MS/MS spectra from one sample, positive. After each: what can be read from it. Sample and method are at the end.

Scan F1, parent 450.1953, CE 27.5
Large (>20%):
122.0274 [C3H8NO2S+] / 241.1226 [C16H17O2+] / 281.1540 [C19H21O2+] / 361.1470 [C20H25O4S+ loss of C3H7NO2] / 450.1937 [C23H32NO6S+ (precursor)]
Small (<20%):
88.0400 [C3H6NO2+] / 147.0806 [C10H11O+] / 171.0803 [C12H11O+] / 173.0967 [C12H13O+] / 191.1063 [C12H15O2+] / 199.1123 [C14H15O+] / 213.1278 [C15H17O+] / 223.1121 [C16H15O+] / 231.1392 [C15H19O2+] / 237.1268 / 251.1434 [C18H19O+] / 259.1330 [C16H19O3+] / 263.1432 [C19H19O+] / 293.1534 [C20H21O2+] / 295.1710 / 311.1637 [C20H23O3+] / 343.1354
-> Ion formula probably C23H32NO6S+.

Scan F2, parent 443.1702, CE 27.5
Large (>20%):
383.1489 [C22H23O6+ loss of C2H4O2]
Small (<20%):
229.0859 [C14H13O3+] / 247.0755 [C17H11O2+] / 248.0838 / 262.0987 / 263.1064 [C18H15O2+] / 275.0701 / 276.0786 / 290.0948 / 291.1016 [C19H15O3+] / 293.0816 [C18H13O4+] / 307.0969 [C19H15O4+] / 308.1074 / 319.0966 / 321.0782 / 323.1263 / 336.1004 / 337.1072 [C20H17O5+] / 351.1232 [C21H19O5+ loss of C3H8O3] / 353.1021 [C20H17O6+ loss of C4H10O2] / 368.1254 [C21H20O6+•] / 443.1692 [C24H27O8+ (precursor)]
-> Likely formula C24H26O8 ([M+H]+, ion C24H27O8+).

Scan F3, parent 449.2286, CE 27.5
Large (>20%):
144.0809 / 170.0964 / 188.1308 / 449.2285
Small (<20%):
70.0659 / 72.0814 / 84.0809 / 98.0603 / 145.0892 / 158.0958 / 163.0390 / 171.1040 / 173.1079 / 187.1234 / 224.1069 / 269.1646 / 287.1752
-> Ranked ion formulas (unconfirmed): C23H33N2O7+, score 0.64. Top candidate: [M+H]+ of C23H32N2O7. Assuming C23H33N2O7+: main product ions: 269.1646 C17H21N2O+, 187.1234 C12H15N2+, 170.0964 C12H12N+, 144.0809 C10H10N+, 72.0814 C4H10N+.

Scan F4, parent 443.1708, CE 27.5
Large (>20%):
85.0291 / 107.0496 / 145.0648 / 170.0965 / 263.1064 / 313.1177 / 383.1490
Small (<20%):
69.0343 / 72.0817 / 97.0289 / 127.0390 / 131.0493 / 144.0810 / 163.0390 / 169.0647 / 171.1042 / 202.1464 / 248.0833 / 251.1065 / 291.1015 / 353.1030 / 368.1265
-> Mass differences fit C2H4O2 to 383.1490. Low-mass fragments fit 170.0965 C12H12N+, 144.0810 C10H10N+, 127.0390 C6H7O3+, 107.0496 C7H7O+, 97.0289 C5H5O2+, 85.0291 C4H5O2+.

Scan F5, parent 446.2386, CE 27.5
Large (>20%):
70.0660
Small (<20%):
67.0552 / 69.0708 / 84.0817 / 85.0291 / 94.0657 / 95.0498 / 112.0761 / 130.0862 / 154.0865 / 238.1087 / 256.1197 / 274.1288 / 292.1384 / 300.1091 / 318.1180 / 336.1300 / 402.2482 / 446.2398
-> Low-mass fragments fit 112.0761 C6H10NO+, 95.0498 C6H7O+.

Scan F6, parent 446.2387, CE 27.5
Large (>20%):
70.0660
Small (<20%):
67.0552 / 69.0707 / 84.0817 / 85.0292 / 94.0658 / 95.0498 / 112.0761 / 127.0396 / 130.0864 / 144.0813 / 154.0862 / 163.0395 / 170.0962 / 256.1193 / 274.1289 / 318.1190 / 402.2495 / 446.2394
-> Low-mass fragments fit 112.0761 C6H10NO+, 95.0498 C6H7O+.

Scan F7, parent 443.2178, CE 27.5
Large (>20%):
144.0809 [C10H10N+] / 170.0965 [C12H12N+] / 188.1309 [C12H16N2+•] / 443.2176 [C24H31N2O6+ (precursor)]
Small (<20%):
70.0657 / 72.0816 / 131.0729 / 145.0887 / 157.0898 / 158.0964 / 171.1042 [C12H13N+•] / 177.0546 / 187.1233 [C12H15N2+] / 210.1279 [C15H16N+] / 212.1066 / 224.1077 / 230.1176 [C14H16NO2+] / 256.1335 [C16H18NO2+] / 269.1640 / 287.1752 / 386.1578 / 412.1762 [C23H26NO6+ loss of CH5N]
-> Ion formula probably C24H31N2O6+.

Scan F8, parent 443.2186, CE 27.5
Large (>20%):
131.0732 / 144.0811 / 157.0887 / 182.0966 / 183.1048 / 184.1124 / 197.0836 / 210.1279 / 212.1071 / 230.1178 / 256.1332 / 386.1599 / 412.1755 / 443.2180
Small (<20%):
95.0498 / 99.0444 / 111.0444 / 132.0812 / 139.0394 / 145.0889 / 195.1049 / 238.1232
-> Ranked ion formulas (unconfirmed): C24H31N2O6+, score 0.25. Low-mass fragments fit 144.0811 C10H10N+, 139.0394 C7H7O3+, 132.0812 C9H10N+, 111.0444 C6H7O2+, 99.0444 C5H7O2+, 95.0498 C6H7O+.

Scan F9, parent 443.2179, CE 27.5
Large (>20%):
86.0971 [C5H12N+] / 144.0809 [C10H10N+] / 170.0964 [C12H12N+] / 188.1308 [C12H16N2+•] / 443.2175 [C24H31N2O6+ (precursor)]
Small (<20%):
70.0659 [C4H8N+] / 74.0609 [C3H8NO+] / 114.0552 / 116.0709 [C5H10NO2+] / 145.0888 / 152.1070 / 158.0964 / 171.1042 [C12H13N+•] / 187.1231 [C12H15N2+] / 217.1184 [C9H17N2O4+] / 224.1070 / 227.1389 [C11H19N2O3+] / 269.1656 [C17H21N2O+] / 287.1760 / 300.1907 / 328.1864 / 425.2383
-> Ion formula probably C24H31N2O6+.

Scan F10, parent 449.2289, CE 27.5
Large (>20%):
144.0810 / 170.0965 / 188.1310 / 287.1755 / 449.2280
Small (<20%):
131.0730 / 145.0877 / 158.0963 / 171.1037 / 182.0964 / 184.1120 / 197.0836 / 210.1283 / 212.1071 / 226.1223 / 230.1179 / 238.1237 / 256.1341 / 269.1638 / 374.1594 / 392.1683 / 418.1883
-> Ranked ion formulas (unconfirmed): C23H33N2O7+, score 0.42. Mass differences fit C6H10O5 to 287.1755. Low-mass fragments fit 170.0965 C12H12N+, 158.0963 C11H12N+, 144.0810 C10H10N+.

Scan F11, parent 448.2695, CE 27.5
Large (>20%):
90.0920 [C4H12NO+] / 135.0806 [C9H11O+] / 448.2695 [C25H38NO6+ (precursor)]
Small (<20%):
58.0661 [C3H8N+] / 70.0659 / 72.0816 [C4H10N+] / 88.0764 [C4H10NO+] / 102.0918 / 107.0495 [C7H7O+] / 161.0953 / 173.0956 [C12H13O+] / 191.1068 [C12H15O2+] / 209.1172 [C12H17O3+] / 404.2411
-> Ion formula probably C25H38NO6+. Likely class: Benzene and substituted derivatives.
Structure candidates for C25H38NO6 [M]+, most likely first: CC(C)(c1ccc(OCC(O)CO)cc1)c1ccc(OCC(O)C[N+](C)(C)CCO)cc1 (in silico) 0.17; none of these 0.83

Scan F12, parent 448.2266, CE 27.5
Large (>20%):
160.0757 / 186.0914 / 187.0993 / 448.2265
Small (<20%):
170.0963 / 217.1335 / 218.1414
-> Ranked ion formulas (unconfirmed): C23H34N3O4S+, score 0.56. Top candidate: [M+H]+ of C23H33N3O4S. Assuming C23H34N3O4S+: peaks explained: 217.1335 C13H17N2O+, 186.0914 C12H12NO+, 160.0757 C10H10NO+.

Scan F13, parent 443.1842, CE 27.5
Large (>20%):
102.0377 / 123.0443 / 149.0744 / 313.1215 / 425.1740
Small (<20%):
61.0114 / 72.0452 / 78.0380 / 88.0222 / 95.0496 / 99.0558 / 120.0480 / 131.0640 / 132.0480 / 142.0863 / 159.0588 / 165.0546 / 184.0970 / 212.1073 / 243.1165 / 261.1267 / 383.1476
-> Ranked ion formulas (unconfirmed): C20H31N2O7S+, score 0.37. Mass differences fit H2O to 425.1740. Low-mass fragments fit 123.0443 C7H7O2+.

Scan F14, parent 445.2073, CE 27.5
Large (>20%):
179.1431 [C12H19O+] / 197.1537 [C12H21O2+]
Small (<20%):
69.0707 [C5H9+] / 81.0707 [C6H9+] / 85.0292 / 85.0657 / 93.0705 / 95.0861 / 97.0653 / 105.0704 / 107.0861 [C8H11+] / 109.0653 [C7H9O+] / 109.1017 / 111.0808 / 119.0859 / 121.1014 [C9H13+] / 123.0807 / 137.0962 / 161.1326 [C12H17+] / 255.2110 / 273.2209 / 445.2053 [C21H33O10+ (precursor)]
-> Ion formula probably C21H33O10+.

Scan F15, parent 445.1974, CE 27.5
Large (>20%):
72.0816 [C4H10N+] / 110.0241 [C5H4NO2+] / 152.0707 [C8H10NO2+] / 160.0758 [C10H10NO+] / 169.0972 [C8H13N2O2+] / 186.0915 [C12H12NO+] / 187.0993 [C12H13NO+•] / 445.1961 [C23H29N2O7+ (precursor)]
Small (<20%):
70.0659 [C4H8N+] / 85.0291 [C4H5O2+] / 98.0242 / 98.0605 / 128.0342 [C5H6NO3+] / 137.0601 [C8H9O2+] / 163.0388 [C9H7O3+] / 170.0815 [C8H12NO3+] / 180.0654 [C9H10NO3+] / 217.1342 [C13H17N2O+] / 218.1414 [C13H18N2O+•] / 258.0900 / 427.1843 / 428.1702 [C23H26NO7+ loss of NH3]
-> Ion formula probably C23H29N2O7+.

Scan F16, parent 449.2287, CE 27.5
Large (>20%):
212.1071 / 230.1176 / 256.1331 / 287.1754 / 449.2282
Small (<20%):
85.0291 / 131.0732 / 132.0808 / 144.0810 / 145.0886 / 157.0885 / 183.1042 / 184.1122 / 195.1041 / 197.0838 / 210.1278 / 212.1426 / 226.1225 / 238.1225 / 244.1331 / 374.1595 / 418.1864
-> Ranked ion formulas (unconfirmed): C23H33N2O7+, score 0.61. Top candidate: [M+H]+ of C23H32N2O7. Assuming C23H33N2O7+: assigned ions: 418.1864 C22H28NO7+, 287.1754 C17H23N2O2+, 256.1331 C16H18NO2+, 244.1331 C15H18NO2+, 238.1225 C16H16NO+, 230.1176 C14H16NO2+, 226.1225 C15H16NO+, 212.1071 C14H14NO+, 210.1278 C15H16N+, 184.1122 C13H14N+, 144.0810 C10H10N+, 85.0291 C4H5O2+. Mass differences fit C6H10O5 to 287.1754.

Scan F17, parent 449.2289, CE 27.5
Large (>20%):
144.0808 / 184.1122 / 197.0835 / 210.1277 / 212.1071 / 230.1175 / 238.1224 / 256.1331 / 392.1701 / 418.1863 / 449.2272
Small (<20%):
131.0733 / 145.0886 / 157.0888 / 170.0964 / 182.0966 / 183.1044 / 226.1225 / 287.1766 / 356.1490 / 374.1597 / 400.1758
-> Ranked ion formulas (unconfirmed): C23H33N2O7+, score 0.42. Mass differences fit CH5N to 418.1863. Low-mass fragments fit 170.0964 C12H12N+, 144.0808 C10H10N+.

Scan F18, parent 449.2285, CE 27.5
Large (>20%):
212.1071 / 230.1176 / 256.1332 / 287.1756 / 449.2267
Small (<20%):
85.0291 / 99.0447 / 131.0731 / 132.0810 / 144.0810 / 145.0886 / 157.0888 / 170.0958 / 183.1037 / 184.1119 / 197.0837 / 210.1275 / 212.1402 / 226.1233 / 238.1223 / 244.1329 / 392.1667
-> Ranked ion formulas (unconfirmed): C23H33N2O7+, score 0.63. Top candidate: [M+H]+ of C23H32N2O7. Assuming C23H33N2O7+: fragments: 287.1756 C17H23N2O2+, 256.1332 C16H18NO2+, 244.1329 C15H18NO2+, 238.1223 C16H16NO+, 230.1176 C14H16NO2+, 226.1233 C15H16NO+, 212.1071 C14H14NO+, 210.1275 C15H16N+, 184.1119 C13H14N+, 170.0958 C12H12N+, 144.0810 C10H10N+, 85.0291 C4H5O2+. Mass differences fit C6H10O5 to 287.1756.

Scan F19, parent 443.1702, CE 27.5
Large (>20%):
383.1488 [C22H23O6+ loss of C2H4O2]
Small (<20%):
186.0916 / 229.0860 [C14H13O3+] / 231.0802 [C17H11O+] / 247.0969 [C14H15O4+] / 248.0828 [C17H12O2+•] / 263.1067 [C18H15O2+] / 269.1893 / 276.0784 / 290.0928 / 291.1009 / 293.0817 [C18H13O4+] / 307.0948 / 308.1046 / 319.0967 / 321.0759 / 323.1275 [C20H19O4+] / 337.1067 [C20H17O5+] / 351.1236 [C21H19O5+ loss of C3H8O3] / 353.1028 [C20H17O6+ loss of C4H10O2] / 368.1256 / 443.1697 [C24H27O8+ (precursor)]
-> Likely formula C24H26O8 ([M+H]+, ion C24H27O8+).

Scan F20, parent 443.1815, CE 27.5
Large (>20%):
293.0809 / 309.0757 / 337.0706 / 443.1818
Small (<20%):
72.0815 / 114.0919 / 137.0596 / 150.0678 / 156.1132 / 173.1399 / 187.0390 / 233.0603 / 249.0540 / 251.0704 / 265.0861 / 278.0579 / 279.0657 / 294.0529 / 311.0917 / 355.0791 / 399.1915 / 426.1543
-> Ranked ion formulas (unconfirmed): C23H27N2O7+, score 0.71. Top candidate: [M+H]+ of C23H26N2O7. Assuming C23H27N2O7+: main product ions: 426.1543 C23H24NO7+, 399.1915 C22H27N2O5+, 311.0917 C18H15O5+, 309.0757 C18H13O5+, 293.0809 C18H13O4+, 279.0657 C17H11O4+, 265.0861 C17H13O3+, 251.0704 C16H11O3+, 233.0603 C16H9O2+, 187.0390 C11H7O3+, 137.0596 C8H9O2+, 114.0919 C6H12NO+, 72.0815 C4H10N+.

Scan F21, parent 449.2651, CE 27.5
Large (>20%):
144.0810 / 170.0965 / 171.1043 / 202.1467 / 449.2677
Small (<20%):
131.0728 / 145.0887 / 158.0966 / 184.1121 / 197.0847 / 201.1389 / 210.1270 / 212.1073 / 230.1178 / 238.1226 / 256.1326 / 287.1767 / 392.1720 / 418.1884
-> Low-mass fragments fit 170.0965 C12H12N+, 144.0810 C10H10N+.

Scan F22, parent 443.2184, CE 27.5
Large (>20%):
98.0607 [C5H8NO+] / 115.0869 [C5H11N2O+] / 137.0600 [C8H9O2+] / 201.0549 [C12H9O3+] / 277.0860 / 290.0572 / 305.0811 / 337.1071 / 355.1178 [C20H19O6+ loss of C4H12N2] / 383.1491 [C22H23O6+ loss of C2H8N2] / 443.2162 [C24H31N2O6+ (precursor)]
Small (<20%):
72.0816 [C4H10N+] / 161.0600 [C10H9O2+] / 213.0549 [C13H9O3+] / 249.0921 [C17H13O2+] / 287.0720 / 293.0805 / 307.0968 / 313.0909 / 319.0970 / 322.0836 / 325.1064
-> Ion formula probably C24H31N2O6+.

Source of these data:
Study organism: Selaginella moellendorffii
MS platform: Q Exactive
Study: Reference metabolome of Selaginella moellendorffii, several tissues, redundant spectra removed
